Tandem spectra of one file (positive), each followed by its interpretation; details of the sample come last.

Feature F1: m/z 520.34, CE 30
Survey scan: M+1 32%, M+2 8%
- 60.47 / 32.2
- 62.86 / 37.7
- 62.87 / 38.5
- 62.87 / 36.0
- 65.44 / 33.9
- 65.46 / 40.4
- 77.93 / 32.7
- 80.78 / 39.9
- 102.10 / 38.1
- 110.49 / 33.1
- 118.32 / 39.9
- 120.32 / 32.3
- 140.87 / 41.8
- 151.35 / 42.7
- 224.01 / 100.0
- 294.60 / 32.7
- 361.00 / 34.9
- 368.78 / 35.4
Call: The ion is C26H51NO7P+. A better scan would help confirm this. Observed at 2.3 min.

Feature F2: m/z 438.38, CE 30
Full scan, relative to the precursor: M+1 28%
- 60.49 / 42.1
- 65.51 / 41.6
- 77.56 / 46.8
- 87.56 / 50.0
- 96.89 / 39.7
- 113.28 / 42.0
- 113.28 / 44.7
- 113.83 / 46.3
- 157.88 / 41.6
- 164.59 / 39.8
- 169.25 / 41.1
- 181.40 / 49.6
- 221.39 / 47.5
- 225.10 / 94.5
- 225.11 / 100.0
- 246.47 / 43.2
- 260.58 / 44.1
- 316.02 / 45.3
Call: The ion is C23H52NO6+. A better scan would help confirm this. Observed at 2.3 min.

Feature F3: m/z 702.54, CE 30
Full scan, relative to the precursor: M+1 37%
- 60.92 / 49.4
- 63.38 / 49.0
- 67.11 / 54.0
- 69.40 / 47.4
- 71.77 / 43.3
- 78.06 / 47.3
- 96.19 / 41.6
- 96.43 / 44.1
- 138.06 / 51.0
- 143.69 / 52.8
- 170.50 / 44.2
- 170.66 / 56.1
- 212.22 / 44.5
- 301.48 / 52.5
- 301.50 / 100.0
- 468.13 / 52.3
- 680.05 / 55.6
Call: Best ion formula, uncertain: C35H76NO12+. A better scan would help confirm this. Observed at 2.3 min.

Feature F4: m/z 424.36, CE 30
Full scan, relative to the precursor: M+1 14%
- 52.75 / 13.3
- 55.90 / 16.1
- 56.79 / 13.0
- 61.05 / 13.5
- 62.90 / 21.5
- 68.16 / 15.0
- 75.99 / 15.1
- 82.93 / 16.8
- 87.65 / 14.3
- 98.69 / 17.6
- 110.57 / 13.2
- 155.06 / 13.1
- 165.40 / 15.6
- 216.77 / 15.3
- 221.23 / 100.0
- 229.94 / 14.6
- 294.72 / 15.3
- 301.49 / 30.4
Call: Best ion formula, uncertain: C22H50NO6+. A better scan would help confirm this. Observed at 2.3 min.

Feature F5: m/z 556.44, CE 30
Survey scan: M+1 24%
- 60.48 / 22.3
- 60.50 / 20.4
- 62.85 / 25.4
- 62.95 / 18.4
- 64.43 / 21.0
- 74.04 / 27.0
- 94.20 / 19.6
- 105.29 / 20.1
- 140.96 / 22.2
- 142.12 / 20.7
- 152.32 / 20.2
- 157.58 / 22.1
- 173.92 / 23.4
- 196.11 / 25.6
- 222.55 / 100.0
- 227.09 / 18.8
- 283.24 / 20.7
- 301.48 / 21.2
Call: The ion is C28H62NO9+. A better scan would help confirm this. Observed at 2.3 min.

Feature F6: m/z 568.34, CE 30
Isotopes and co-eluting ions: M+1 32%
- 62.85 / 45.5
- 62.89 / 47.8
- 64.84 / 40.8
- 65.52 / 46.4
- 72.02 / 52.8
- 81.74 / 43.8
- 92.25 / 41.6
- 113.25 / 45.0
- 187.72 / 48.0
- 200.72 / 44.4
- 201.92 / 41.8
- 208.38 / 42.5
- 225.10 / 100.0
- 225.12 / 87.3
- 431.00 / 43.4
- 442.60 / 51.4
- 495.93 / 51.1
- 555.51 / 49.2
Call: The ion is C28H52NNaO7P+. This ion alone may not settle the call. Observed at 2.3 min.

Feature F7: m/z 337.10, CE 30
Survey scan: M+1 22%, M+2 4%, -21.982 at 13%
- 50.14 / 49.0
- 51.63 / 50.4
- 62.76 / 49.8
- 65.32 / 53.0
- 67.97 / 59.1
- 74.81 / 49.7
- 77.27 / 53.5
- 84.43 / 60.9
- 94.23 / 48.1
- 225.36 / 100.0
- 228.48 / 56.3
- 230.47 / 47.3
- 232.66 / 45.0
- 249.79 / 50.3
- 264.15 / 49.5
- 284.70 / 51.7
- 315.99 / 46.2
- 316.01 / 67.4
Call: The ion is C18H18NaO5+. This ion alone may not settle the call. Observed at 2.4 min.

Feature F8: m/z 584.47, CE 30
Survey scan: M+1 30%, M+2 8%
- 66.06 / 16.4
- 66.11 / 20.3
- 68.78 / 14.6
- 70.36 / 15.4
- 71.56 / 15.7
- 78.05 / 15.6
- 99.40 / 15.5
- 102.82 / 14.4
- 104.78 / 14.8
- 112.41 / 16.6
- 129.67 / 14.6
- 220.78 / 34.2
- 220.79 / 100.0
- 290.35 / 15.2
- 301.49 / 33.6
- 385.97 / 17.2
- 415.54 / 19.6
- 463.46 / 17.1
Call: The ion is C30H66NO9+. A better scan would help confirm this. Observed at 2.4 min.

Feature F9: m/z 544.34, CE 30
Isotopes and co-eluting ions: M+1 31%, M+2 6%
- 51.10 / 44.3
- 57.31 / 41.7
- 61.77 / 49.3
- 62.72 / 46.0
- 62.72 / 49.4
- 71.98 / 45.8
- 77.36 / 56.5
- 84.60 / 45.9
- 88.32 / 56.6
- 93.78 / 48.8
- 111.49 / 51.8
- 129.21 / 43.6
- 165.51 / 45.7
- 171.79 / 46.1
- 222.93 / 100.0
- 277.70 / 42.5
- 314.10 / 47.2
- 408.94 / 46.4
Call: Best ion formula, uncertain: C26H52NNaO7P+. This ion alone may not settle the call. Observed at 2.4 min.

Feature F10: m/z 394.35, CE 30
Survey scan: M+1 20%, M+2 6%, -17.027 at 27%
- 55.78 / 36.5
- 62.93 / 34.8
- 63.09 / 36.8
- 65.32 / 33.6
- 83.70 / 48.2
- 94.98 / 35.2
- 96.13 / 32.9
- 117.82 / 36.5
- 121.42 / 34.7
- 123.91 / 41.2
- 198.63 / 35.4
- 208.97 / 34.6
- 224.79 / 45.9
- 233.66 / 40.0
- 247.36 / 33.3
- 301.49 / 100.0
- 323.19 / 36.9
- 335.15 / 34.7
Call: The ion is C21H48NO5+. A better scan would help confirm this. Observed at 2.4 min.

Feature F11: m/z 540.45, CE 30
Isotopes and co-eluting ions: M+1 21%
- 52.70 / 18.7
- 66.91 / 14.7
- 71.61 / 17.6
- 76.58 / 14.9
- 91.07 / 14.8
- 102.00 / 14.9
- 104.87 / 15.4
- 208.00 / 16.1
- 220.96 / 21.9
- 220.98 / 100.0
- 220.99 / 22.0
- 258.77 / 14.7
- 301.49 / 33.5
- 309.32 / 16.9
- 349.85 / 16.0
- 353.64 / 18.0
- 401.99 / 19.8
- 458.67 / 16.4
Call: The ion is C28H62NO8+. A better scan would help confirm this. Observed at 2.4 min.

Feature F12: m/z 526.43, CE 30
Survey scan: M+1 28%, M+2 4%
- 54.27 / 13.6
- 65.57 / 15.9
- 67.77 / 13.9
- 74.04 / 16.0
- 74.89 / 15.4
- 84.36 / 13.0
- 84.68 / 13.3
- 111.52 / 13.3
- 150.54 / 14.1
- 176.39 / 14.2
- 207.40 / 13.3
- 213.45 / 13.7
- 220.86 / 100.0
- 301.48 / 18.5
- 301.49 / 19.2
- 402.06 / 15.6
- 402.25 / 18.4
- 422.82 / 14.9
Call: The ion is C27H60NO8+. A better scan would help confirm this. Observed at 2.4 min.

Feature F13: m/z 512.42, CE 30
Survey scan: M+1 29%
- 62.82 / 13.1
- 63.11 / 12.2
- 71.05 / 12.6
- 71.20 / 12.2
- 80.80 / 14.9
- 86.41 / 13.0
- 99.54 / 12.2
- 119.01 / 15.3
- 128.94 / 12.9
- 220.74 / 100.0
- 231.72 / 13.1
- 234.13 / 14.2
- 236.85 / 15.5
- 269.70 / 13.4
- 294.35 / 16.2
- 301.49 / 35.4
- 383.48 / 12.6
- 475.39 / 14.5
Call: The ion is C26H58NO8+. A better scan would help confirm this. Observed at 2.4 min.

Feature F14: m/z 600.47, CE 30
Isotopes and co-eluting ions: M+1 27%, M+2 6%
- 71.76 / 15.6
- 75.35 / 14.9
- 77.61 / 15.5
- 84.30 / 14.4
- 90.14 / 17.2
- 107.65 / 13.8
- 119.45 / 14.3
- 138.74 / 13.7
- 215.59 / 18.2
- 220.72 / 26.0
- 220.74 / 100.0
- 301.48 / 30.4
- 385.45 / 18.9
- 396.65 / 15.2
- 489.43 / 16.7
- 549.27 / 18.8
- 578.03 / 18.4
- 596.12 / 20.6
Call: The ion is C30H66NO10+. A better scan would help confirm this. Observed at 2.4 min.

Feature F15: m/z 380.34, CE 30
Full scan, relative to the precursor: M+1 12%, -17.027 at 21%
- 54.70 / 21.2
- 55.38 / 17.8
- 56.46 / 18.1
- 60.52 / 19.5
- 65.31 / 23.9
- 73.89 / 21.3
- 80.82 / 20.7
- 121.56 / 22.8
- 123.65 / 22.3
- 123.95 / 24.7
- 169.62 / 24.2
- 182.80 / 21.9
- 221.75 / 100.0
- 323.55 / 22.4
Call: Best ion formula, uncertain: C20H46NO5+. A better scan would help confirm this. Observed at 2.4 min.

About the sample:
Acquired on: Thermo Q Exactive HF-X Orbitrap
Run type: pooled QC
Method: reversed phase C30, polarity switching
Sample metadata: sample source: Plasma VLDL Fraction; sec fraction: QC Pool; chromatography: Reversed phase; Thermo Accucore C30 (150 x 2.1 mm, 2.6 µm); material: Blood (plasma)
Project: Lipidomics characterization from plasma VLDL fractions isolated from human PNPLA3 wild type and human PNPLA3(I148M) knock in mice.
